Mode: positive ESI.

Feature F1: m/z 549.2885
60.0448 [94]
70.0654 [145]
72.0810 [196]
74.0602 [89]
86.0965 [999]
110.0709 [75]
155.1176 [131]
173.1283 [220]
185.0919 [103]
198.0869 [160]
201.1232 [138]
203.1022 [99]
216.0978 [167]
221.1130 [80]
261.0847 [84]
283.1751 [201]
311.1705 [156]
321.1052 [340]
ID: Low-mass fragments fit 110.0709 C5H8N3+, 86.0965 C5H12N+, 74.0602 C3H8NO+, 72.0810 C4H10N+, 70.0654 C4H8N+, 60.0448 C2H6NO+. Often a marker: 86.0965 (leucine or isoleucine immonium); isomers are possible. RT 53 s.

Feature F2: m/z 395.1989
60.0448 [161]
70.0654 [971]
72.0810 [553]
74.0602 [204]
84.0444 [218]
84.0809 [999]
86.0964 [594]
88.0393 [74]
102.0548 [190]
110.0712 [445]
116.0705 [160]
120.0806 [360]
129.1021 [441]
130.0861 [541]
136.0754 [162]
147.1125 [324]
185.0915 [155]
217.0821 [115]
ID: Low-mass fragments fit 147.1125 C6H15N2O2+, 120.0806 C8H10N+, 116.0705 C5H10NO2+, 102.0548 C4H8NO2+, 88.0393 C3H6NO2+, 86.0964 C5H12N+, 84.0809 C5H10N+, 84.0444 C4H6NO+, 74.0602 C3H8NO+, 72.0810 C4H10N+, 70.0654 C4H8N+, 60.0448 C2H6NO+. Often a marker: 120.0806 (phenylalanine immonium), 86.0964 (leucine or isoleucine immonium), 84.0809 (lysine or pipecolate immonium); isomers are possible. RT 47 s.

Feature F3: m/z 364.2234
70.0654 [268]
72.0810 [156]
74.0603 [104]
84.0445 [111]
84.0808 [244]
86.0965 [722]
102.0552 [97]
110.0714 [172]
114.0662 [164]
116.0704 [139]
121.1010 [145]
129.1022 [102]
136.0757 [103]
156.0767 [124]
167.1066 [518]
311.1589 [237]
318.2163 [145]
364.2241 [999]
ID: Ion formula probably C19H30N3O4+. This scan alone may not settle the call. RT 48 s.
Peak assignments: m/z 70.0654 C4H8N+; m/z 72.0810 C4H10N+; m/z 74.0603 C3H8NO+; m/z 84.0445 C4H6NO+; m/z 84.0808 C5H10N+; m/z 86.0965 C5H12N+; m/z 102.0552 C4H8NO2+; m/z 110.0714 C5H8N3+; m/z 114.0662 C4H8N3O+; m/z 116.0704 C5H10NO2+; m/z 129.1022 C6H13N2O+; m/z 136.0757 C8H10NO+; m/z 156.0767 C6H10N3O2+; m/z 167.1066 C10H15O2+; m/z 318.2163 C18H28N3O2+ (CH2O2 lost); m/z 364.2241 C19H30N3O4+ precursor

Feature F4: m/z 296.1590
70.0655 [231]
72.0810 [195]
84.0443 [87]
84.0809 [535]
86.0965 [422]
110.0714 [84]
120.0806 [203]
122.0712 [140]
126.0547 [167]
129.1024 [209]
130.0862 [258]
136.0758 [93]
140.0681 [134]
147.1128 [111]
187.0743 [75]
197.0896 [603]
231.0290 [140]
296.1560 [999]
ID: Likely formula C12H23N3O4 ([M+Na]+, ion C12H23N3NaO4+). RT 51 s.
Peak assignments: m/z 70.0655 C4H8N+; m/z 72.0810 C4H10N+; m/z 84.0443 C4H6NO+; m/z 84.0809 C5H10N+; m/z 86.0965 C5H12N+; m/z 110.0714 C5H8N3+; m/z 120.0806 C8H10N+; m/z 122.0712 C6H8N3+; m/z 126.0547 C6H8NO2+; m/z 129.1024 C6H13N2O+; m/z 130.0862 C6H12NO2+; m/z 136.0758 C8H10NO+; m/z 140.0681 C5H11NNaO2+; m/z 147.1128 C6H15N2O2+; m/z 197.0896 C7H14N2NaO3+ (C5H9NO lost); m/z 296.1560 C12H23N3NaO4+ precursor

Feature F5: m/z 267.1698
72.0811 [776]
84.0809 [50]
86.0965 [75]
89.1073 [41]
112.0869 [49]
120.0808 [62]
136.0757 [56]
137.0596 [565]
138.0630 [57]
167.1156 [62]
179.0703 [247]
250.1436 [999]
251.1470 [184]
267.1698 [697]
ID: Likely COc1cc(CCC(=O)NCCCCN)ccc1O (C14H22N2O3, [M+H]+). Likely class: Phenols. RT 56 s.
Structure candidates for C14H22N2O3 [M+H]+, most likely first: COc1cc(CCC(=O)NCCCCN)ccc1O 0.75; something else 0.25
Peak assignments: m/z 72.0811 C4H10N+ from *CCCCN; m/z 84.0809 C5H10N+; m/z 86.0965 C5H12N+; m/z 89.1073 C4H13N2+ from *NCCCCN; m/z 120.0808 C8H10N+; m/z 136.0757 C8H10NO+; m/z 137.0596 C8H9O2+ from *Cc1ccc(O)c(OC)c1; m/z 179.0703 C10H11O3+ from *C(=O)CCc1ccc(O)c(OC)c1; m/z 250.1436 C14H20NO3+ (NH3 lost); m/z 267.1698 C14H23N2O3+ precursor

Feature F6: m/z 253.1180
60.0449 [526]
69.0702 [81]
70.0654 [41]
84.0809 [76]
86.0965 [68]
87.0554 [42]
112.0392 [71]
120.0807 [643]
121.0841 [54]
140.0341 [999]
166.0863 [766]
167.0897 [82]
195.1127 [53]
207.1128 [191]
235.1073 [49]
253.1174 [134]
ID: Likely Ser-phe, NC(CO)C(=O)NC(Cc1ccccc1)C(=O)O or a close isomer (C12H16N2O4, [M+H]+). Likely class: Carboxylic acids and derivatives. RT 49 s.
Structure candidates for C12H16N2O4 [M+H]+, most likely first: Ser-phe, NC(CO)C(=O)NC(Cc1ccccc1)C(=O)O 0.89; something else 0.11
Peak assignments: m/z 60.0449 C2H6NO+; m/z 69.0702 C5H9+; m/z 70.0654 C4H8N+; m/z 84.0809 C5H10N+; m/z 86.0965 C5H12N+; m/z 87.0554 C3H7N2O+; m/z 112.0392 C5H6NO2+; m/z 120.0807 C8H10N+; m/z 140.0341 C6H6NO3+; m/z 166.0863 C9H12NO2+ (C3H5NO2 lost); m/z 195.1127 C10H15N2O2+ (C2H2O2 lost); m/z 207.1128 C11H15N2O2+ (CH2O2 lost); m/z 235.1073 C12H15N2O3+ (H2O lost); m/z 253.1174 C12H17N2O4+ precursor

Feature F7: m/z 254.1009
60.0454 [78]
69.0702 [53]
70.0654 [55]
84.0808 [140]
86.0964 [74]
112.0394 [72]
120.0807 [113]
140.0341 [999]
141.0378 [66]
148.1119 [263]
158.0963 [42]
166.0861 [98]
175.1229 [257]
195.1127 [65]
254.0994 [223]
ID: Likely formula C12H15NO5 ([M+H]+, ion C12H16NO5+). RT 47 s.
Peak assignments: m/z 69.0702 C5H9+; m/z 70.0654 C4H8N+; m/z 84.0808 C5H10N+; m/z 86.0964 C5H12N+; m/z 112.0394 C5H6NO2+; m/z 120.0807 C8H10N+; m/z 140.0341 C6H6NO3+; m/z 148.1119 C10H14N+; m/z 158.0963 C11H12N+ (CH4O5 lost); m/z 166.0861 C9H12NO2+ (C3H4O3 lost); m/z 254.0994 C12H16NO5+ precursor

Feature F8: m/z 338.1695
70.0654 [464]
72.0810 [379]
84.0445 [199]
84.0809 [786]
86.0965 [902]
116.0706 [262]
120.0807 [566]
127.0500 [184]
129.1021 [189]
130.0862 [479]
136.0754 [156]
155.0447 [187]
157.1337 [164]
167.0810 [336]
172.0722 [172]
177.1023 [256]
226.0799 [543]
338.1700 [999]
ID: Likely formula C16H23N3O5 ([M+H]+, ion C16H24N3O5+). RT 53 s.
Peak assignments: m/z 70.0654 C4H8N+; m/z 72.0810 C4H10N+; m/z 84.0445 C4H6NO+; m/z 84.0809 C5H10N+; m/z 86.0965 C5H12N+; m/z 116.0706 C5H10NO2+; m/z 120.0807 C8H10N+; m/z 127.0500 C5H7N2O2+; m/z 129.1021 C6H13N2O+; m/z 130.0862 C6H12NO2+; m/z 136.0754 C8H10NO+; m/z 155.0447 C6H7N2O3+; m/z 157.1337 C8H17N2O+; m/z 167.0810 C8H11N2O2+; m/z 172.0722 C6H10N3O3+; m/z 177.1023 C10H13N2O+; m/z 338.1700 C16H24N3O5+ precursor

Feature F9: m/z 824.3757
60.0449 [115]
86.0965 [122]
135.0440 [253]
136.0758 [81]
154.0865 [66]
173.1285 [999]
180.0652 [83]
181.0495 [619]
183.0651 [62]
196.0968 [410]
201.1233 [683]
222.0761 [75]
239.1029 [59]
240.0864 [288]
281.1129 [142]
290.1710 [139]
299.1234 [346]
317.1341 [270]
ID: Low-mass fragments fit 154.0865 C8H12NO2+, 136.0758 C8H10NO+, 86.0965 C5H12N+, 60.0449 C2H6NO+. RT 55 s.

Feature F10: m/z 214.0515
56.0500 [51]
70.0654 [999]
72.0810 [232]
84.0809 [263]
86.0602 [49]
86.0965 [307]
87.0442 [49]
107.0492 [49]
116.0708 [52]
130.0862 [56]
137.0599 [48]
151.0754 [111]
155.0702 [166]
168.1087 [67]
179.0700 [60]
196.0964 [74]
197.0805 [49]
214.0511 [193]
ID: Low-mass fragments fit 116.0708 C5H10NO2+, 84.0809 C5H10N+, 72.0810 C4H10N+, 56.0500 C3H6N+. Often a marker: 84.0809 (lysine or pipecolate immonium); isomers are possible. RT 49 s.

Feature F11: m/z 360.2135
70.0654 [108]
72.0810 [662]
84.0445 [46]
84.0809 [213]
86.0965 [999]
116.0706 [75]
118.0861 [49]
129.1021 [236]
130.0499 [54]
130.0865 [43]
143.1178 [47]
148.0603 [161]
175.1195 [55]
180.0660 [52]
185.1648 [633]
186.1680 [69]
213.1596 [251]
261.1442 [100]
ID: [M+H]+ of C16H29N3O6; a weak lead is Leu-Val-Glu, CC(C)CC(N)C(=O)NC(C(=O)NC(CCC(=O)O)C(=O)O)C(C)C or something close to it. Likely class: Polypeptides. RT 48 s.
Structure candidates for C16H29N3O6 [M+H]+, most likely first: Leu-Val-Glu, CC(C)CC(N)C(=O)NC(C(=O)NC(CCC(=O)O)C(=O)O)C(C)C 0.08; Val-Leu-Glu, CC(C)CC(NC(=O)C(N)C(C)C)C(=O)NC(CCC(=O)O)C(=O)O 0.06; something else 0.86
Peak assignments: m/z 70.0654 C4H8N+; m/z 72.0810 C4H10N+; m/z 84.0445 C4H6NO+; m/z 84.0809 C5H10N+; m/z 86.0965 C5H12N+; m/z 116.0706 C5H10NO2+; m/z 118.0861 C5H12NO2+; m/z 129.1021 C6H13N2O+; m/z 130.0499 C5H8NO3+; m/z 130.0865 C6H12NO2+; m/z 143.1178 C7H15N2O+; m/z 148.0603 C5H10NO4+; m/z 180.0660 C9H10NO3+; m/z 185.1648 C10H21N2O+; m/z 213.1596 C11H21N2O2+; m/z 261.1442 C11H21N2O5+ (C5H9NO lost)

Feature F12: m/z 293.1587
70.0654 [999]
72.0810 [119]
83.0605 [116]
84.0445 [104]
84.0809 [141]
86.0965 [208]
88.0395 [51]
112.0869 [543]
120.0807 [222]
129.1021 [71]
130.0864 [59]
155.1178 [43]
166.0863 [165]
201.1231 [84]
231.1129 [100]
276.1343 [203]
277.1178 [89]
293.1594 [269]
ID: Ion formula probably C12H22N4NaO3+. This ion alone may not settle the call. RT 58 s.
Peak assignments: m/z 70.0654 C4H8N+; m/z 72.0810 C4H10N+; m/z 83.0605 C4H7N2+; m/z 84.0445 C4H6NO+; m/z 84.0809 C5H10N+; m/z 86.0965 C5H12N+; m/z 88.0395 C3H6NO2+; m/z 112.0869 C5H10N3+; m/z 120.0807 C8H10N+; m/z 129.1021 C6H13N2O+; m/z 130.0864 C6H12NO2+; m/z 155.1178 C8H15N2O+; m/z 166.0863 C9H12NO2+; m/z 201.1231 C9H17N2O3+ (C3H5N2Na lost); m/z 293.1594 C12H22N4NaO3+ precursor

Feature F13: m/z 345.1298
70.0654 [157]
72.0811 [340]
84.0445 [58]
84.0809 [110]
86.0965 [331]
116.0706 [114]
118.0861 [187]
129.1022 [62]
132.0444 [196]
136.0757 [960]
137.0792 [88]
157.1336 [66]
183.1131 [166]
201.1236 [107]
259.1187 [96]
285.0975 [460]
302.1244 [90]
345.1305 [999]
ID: Tentative formulas, best first: C14H21N2O8+, score 0.66; C15H25N2O3S2+, score 0.16; C15H17N6O4+, score 0.13. If right, neutral C14H20N2O8, [M+H]+. Assuming C14H21N2O8+: main product ions: 302.1244 C13H20NO7+, 285.0975 C13H17O7+, 259.1187 C12H19O6+, 201.1236 C9H17N2O3+, 183.1131 C9H15N2O2+, 157.1336 C8H17N2O+, 136.0757 C8H10NO+, 132.0444 C8H6NO+, 129.1022 C6H13N2O+, 118.0861 C5H12NO2+, 116.0706 C5H10NO2+, 86.0965 C5H12N+, 84.0809 C5H10N+, 84.0445 C4H6NO+, 72.0811 C4H10N+, 70.0654 C4H8N+. RT 60 s.

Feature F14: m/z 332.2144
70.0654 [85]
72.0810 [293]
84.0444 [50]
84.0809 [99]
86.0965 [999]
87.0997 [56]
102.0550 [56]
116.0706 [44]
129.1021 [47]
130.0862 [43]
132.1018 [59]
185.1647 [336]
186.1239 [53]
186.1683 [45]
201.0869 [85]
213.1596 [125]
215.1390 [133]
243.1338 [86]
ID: Low-mass fragments fit 102.0550 C4H8NO2+, 86.0965 C5H12N+, 84.0809 C5H10N+, 84.0444 C4H6NO+, 72.0810 C4H10N+, 70.0654 C4H8N+. Often a marker: 86.0965 (leucine or isoleucine immonium); isomers are possible. RT 47 s.

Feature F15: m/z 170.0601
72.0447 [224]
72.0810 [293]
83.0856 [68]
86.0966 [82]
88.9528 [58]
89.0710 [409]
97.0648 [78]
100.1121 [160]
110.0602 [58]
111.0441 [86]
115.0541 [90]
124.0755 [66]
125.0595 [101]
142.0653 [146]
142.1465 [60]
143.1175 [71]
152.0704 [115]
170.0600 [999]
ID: Ion formula C11H8NO+; adduct and structure open. This ion alone may not settle the call. RT 57 s.

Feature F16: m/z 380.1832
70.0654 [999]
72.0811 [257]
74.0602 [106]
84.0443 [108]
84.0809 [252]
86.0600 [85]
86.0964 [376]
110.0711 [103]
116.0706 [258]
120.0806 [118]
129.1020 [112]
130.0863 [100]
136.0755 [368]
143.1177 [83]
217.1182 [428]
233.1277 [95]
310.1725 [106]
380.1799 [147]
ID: [M+H]+ of C18H25N3O6; a weak lead is Tyr-Thr-Pro, CC(O)C(NC(=O)C(N)Cc1ccc(O)cc1)C(=O)N1CCCC1C(=O)O or something close to it. Likely class: Carboxylic acids and derivatives. RT 50 s.
Structure candidates for C18H25N3O6 [M+H]+, most likely first: Tyr-Thr-Pro, CC(O)C(NC(=O)C(N)Cc1ccc(O)cc1)C(=O)N1CCCC1C(=O)O 0.08; Thr-Tyr-Pro, CC(O)C(N)C(=O)NC(Cc1ccc(O)cc1)C(=O)N1CCCC1C(=O)O 0.03; something else 0.89
Peak assignments: m/z 70.0654 C4H8N+; m/z 72.0811 C4H10N+; m/z 74.0602 C3H8NO+; m/z 84.0443 C4H6NO+; m/z 84.0809 C5H10N+; m/z 86.0600 C4H8NO+; m/z 86.0964 C5H12N+; m/z 110.0711 C5H8N3+; m/z 116.0706 C5H10NO2+; m/z 120.0806 C8H10N+; m/z 129.1020 C6H13N2O+; m/z 130.0863 C6H12NO2+; m/z 136.0755 C8H10NO+; m/z 143.1177 C7H15N2O+; m/z 217.1182 C9H17N2O4+; m/z 233.1277 C13H17N2O2+; m/z 380.1799 C18H26N3O6+ precursor

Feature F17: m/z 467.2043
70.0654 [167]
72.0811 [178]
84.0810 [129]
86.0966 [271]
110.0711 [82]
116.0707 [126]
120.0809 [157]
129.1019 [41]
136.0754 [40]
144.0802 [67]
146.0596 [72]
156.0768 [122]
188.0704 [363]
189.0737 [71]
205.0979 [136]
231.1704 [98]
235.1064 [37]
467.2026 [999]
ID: Tentative formulas, best first: C23H32KN4O4+, score 0.53. If right, neutral C23H32N4O4, [M+K]+. Assuming C23H32KN4O4+: main product ions: 235.1064 C12H15N2O3+, 231.1704 C11H23N2O3+, 188.0704 C11H10NO2+, 156.0768 C6H10N3O2+, 146.0596 C9H8NO+, 144.0802 C10H10N+, 136.0754 C8H10NO+, 129.1019 C6H13N2O+, 120.0809 C8H10N+, 116.0707 C5H10NO2+, 110.0711 C5H8N3+, 86.0966 C5H12N+, 84.0810 C5H10N+, 72.0811 C4H10N+, 70.0654 C4H8N+. RT 57 s.

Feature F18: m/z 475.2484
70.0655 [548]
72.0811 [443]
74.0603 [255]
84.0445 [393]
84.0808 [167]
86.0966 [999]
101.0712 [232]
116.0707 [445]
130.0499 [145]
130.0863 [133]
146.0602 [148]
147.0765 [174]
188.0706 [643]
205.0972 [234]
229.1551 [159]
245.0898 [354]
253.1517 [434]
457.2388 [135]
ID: Likely formula C19H34N6O8 ([M+H]+, ion C19H35N6O8+). This scan alone may not settle the call. RT 56 s.
Structure candidates for C19H34N6O8 [M+H]+, most likely first: CC(C)CC(NC(=O)C(NC(=O)C(CC(N)=O)NC(=O)C(N)CCC(N)=O)C(C)O)C(=O)O (in silico) 0.07; CCC(C)C(NC(=O)C(NC(=O)C(CC(N)=O)NC(=O)C(N)CCC(N)=O)C(C)O)C(=O)O (in silico) 0.03; something else 0.90
Peak assignments: m/z 70.0655 C4H8N+; m/z 72.0811 C4H10N+; m/z 74.0603 C3H8NO+; m/z 84.0445 C4H6NO+; m/z 84.0808 C5H10N+; m/z 86.0966 C5H12N+; m/z 101.0712 C4H9N2O+; m/z 116.0707 C5H10NO2+; m/z 130.0499 C5H8NO3+; m/z 130.0863 C6H12NO2+; m/z 146.0602 C9H8NO+; m/z 147.0765 C5H11N2O3+; m/z 188.0706 C11H10NO2+; m/z 205.0972 C11H13N2O2+; m/z 229.1551 C11H21N2O3+; m/z 457.2388 C19H33N6O7+ (H2O lost)

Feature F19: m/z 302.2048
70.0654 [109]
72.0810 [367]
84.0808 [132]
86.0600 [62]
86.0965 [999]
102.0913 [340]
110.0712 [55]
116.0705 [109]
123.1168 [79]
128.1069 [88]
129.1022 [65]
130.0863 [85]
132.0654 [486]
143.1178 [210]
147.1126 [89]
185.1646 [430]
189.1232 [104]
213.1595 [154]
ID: Likely formula C14H27N3O4 ([M+H]+, ion C14H28N3O4+). RT 50 s.
Peak assignments: m/z 70.0654 C4H8N+; m/z 72.0810 C4H10N+; m/z 84.0808 C5H10N+; m/z 86.0600 C4H8NO+; m/z 86.0965 C5H12N+; m/z 102.0913 C5H12NO+; m/z 110.0712 C5H8N3+; m/z 116.0705 C5H10NO2+; m/z 123.1168 C9H15+; m/z 128.1069 C7H14NO+; m/z 129.1022 C6H13N2O+; m/z 130.0863 C6H12NO2+; m/z 132.0654 C5H10NO3+; m/z 143.1178 C7H15N2O+; m/z 147.1126 C6H15N2O2+; m/z 185.1646 C10H21N2O+; m/z 189.1232 C8H17N2O3+; m/z 213.1595 C11H21N2O2+ (C3H7NO2 lost)

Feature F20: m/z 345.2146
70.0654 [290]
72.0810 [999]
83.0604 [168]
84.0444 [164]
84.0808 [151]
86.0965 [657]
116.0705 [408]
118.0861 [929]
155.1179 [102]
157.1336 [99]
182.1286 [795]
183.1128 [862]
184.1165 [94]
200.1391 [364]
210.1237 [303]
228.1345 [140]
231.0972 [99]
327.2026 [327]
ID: [M+H]+ of C15H28N4O5; a weak lead is Gln-Val-Val, CC(C)C(NC(=O)C(NC(=O)C(N)CCC(N)=O)C(C)C)C(=O)O or something close to it. RT 49 s.
Structure candidates for C15H28N4O5 [M+H]+, most likely first: Gln-Val-Val, CC(C)C(NC(=O)C(NC(=O)C(N)CCC(N)=O)C(C)C)C(=O)O 0.39; something else 0.61
Peak assignments: m/z 70.0654 C4H8N+; m/z 72.0810 C4H10N+; m/z 83.0604 C4H7N2+; m/z 84.0444 C4H6NO+; m/z 84.0808 C5H10N+; m/z 86.0965 C5H12N+; m/z 116.0705 C5H10NO2+; m/z 118.0861 C5H12NO2+; m/z 155.1179 C8H15N2O+; m/z 157.1336 C8H17N2O+; m/z 182.1286 C9H16N3O+; m/z 183.1128 C9H15N2O2+; m/z 200.1391 C9H18N3O2+; m/z 210.1237 C10H16N3O2+; m/z 228.1345 C10H18N3O3+; m/z 231.0972 C9H15N2O5+; m/z 327.2026 C15H27N4O4+ (H2O lost)

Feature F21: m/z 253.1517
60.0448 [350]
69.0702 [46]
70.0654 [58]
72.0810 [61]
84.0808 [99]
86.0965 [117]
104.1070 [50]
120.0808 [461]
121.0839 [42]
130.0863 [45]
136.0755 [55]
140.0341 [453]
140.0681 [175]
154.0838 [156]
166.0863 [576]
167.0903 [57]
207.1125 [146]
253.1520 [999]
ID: Ion formula probably C11H22N2NaO3+. RT 54 s.
Peak assignments: m/z 60.0448 C2H6NO+; m/z 69.0702 C5H9+; m/z 70.0654 C4H8N+; m/z 72.0810 C4H10N+; m/z 84.0808 C5H10N+; m/z 86.0965 C5H12N+; m/z 104.1070 C5H14NO+; m/z 120.0808 C8H10N+; m/z 130.0863 C6H12NO2+; m/z 136.0755 C8H10NO+; m/z 140.0681 C5H11NNaO2+; m/z 154.0838 C6H13NNaO2+ (C5H9NO lost); m/z 166.0863 C9H12NO2+ (C2H10NNaO lost); m/z 253.1520 C11H22N2NaO3+ precursor

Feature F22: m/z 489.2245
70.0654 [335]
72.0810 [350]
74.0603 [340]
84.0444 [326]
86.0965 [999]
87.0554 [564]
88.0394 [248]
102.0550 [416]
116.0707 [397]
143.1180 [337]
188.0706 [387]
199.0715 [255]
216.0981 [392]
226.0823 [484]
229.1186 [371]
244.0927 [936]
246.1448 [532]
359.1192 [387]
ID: Low-mass fragments fit 143.1180 C7H15N2O+, 116.0707 C5H10NO2+, 102.0550 C4H8NO2+, 88.0394 C3H6NO2+, 87.0554 C3H7N2O+, 86.0965 C5H12N+, 84.0444 C4H6NO+, 74.0603 C3H8NO+, 72.0810 C4H10N+, 70.0654 C4H8N+. Often a marker: 86.0965 (leucine or isoleucine immonium), 84.0444 (glutamate or glutamine fragment), 70.0654 (proline immonium); isomers are possible. RT 59 s.

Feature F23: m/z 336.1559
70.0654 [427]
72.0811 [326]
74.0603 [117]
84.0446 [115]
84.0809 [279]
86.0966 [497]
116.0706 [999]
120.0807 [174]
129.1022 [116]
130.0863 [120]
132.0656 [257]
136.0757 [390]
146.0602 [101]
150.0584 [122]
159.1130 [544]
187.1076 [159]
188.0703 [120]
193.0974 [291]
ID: Likely formula C16H21N3O5 ([M+H]+, ion C16H22N3O5+). Likely class: Carboxylic acids and derivatives. RT 56 s.
Structure candidates for C16H21N3O5 [M+H]+, most likely first: Gly-Tyr-Pro, NCC(=O)NC(Cc1ccc(O)cc1)C(=O)N1CCCC1C(=O)O 0.14; something else 0.86
Peak assignments: m/z 70.0654 C4H8N+; m/z 72.0811 C4H10N+; m/z 74.0603 C3H8NO+; m/z 84.0446 C4H6NO+; m/z 84.0809 C5H10N+; m/z 86.0966 C5H12N+; m/z 116.0706 C5H10NO2+; m/z 120.0807 C8H10N+; m/z 129.1022 C6H13N2O+; m/z 130.0863 C6H12NO2+; m/z 132.0656 C5H10NO3+; m/z 136.0757 C8H10NO+; m/z 146.0602 C9H8NO+; m/z 159.1130 C7H15N2O2+; m/z 187.1076 C8H15N2O3+; m/z 188.0703 C11H10NO2+; m/z 193.0974 C10H13N2O2+

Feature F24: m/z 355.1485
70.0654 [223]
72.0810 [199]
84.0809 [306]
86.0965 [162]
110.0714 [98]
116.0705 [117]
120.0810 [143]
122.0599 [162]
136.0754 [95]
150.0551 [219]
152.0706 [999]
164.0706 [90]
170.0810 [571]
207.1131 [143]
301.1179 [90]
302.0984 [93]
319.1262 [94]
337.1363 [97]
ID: Likely formula C16H22N2O7 ([M+H]+, ion C16H23N2O7+). RT 53 s.
Peak assignments: m/z 70.0654 C4H8N+; m/z 72.0810 C4H10N+; m/z 84.0809 C5H10N+; m/z 86.0965 C5H12N+; m/z 116.0705 C5H10NO2+; m/z 120.0810 C8H10N+; m/z 122.0599 C7H8NO+; m/z 136.0754 C8H10NO+; m/z 150.0551 C8H8NO2+; m/z 152.0706 C8H10NO2+; m/z 164.0706 C9H10NO2+; m/z 170.0810 C8H12NO3+; m/z 207.1131 C11H15N2O2+; m/z 301.1179 C16H17N2O4+ (3 H2O lost)

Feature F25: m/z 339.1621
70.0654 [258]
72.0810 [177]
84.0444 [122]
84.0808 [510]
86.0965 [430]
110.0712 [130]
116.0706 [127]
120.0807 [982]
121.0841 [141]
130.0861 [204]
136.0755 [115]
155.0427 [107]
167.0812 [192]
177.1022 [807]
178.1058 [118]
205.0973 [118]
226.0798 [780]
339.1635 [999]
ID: Likely formula C13H24N4O5 ([M+Na]+, ion C13H24N4NaO5+). RT 49 s.
Peak assignments: m/z 70.0654 C4H8N+; m/z 72.0810 C4H10N+; m/z 84.0444 C4H6NO+; m/z 84.0808 C5H10N+; m/z 86.0965 C5H12N+; m/z 110.0712 C5H8N3+; m/z 116.0706 C5H10NO2+; m/z 120.0807 C8H10N+; m/z 130.0861 C6H12NO2+; m/z 136.0755 C8H10NO+; m/z 155.0427 C4H8N2NaO3+; m/z 167.0812 C8H11N2O2+; m/z 177.1022 C10H13N2O+; m/z 205.0973 C11H13N2O2+; m/z 226.0798 C7H13N3NaO4+; m/z 339.1635 C13H24N4NaO5+ precursor

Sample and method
Source: Mus musculus
MS platform: Q Exactive
Preparation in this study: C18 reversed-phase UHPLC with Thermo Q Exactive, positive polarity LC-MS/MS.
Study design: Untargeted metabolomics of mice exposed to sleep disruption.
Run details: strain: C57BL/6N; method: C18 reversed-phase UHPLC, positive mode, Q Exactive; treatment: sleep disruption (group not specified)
Data set: ONR MouseStudy
Accession: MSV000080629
